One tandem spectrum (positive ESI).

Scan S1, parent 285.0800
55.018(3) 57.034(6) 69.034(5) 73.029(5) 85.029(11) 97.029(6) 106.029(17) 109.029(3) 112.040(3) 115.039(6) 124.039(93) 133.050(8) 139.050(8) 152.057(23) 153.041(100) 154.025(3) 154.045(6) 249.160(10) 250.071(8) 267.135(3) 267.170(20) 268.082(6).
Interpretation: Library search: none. No confident formula. Small ions: 115.039 C5H7O3+, 85.029 C4H5O2+, 57.034 C3H5O+. Retention 0.4 min.

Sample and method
Source: Homo sapiens
Instrument: Q Exactive
Time: day 7
Material: oral cavity swab
Extract: ethanol-water (9:1)
Method: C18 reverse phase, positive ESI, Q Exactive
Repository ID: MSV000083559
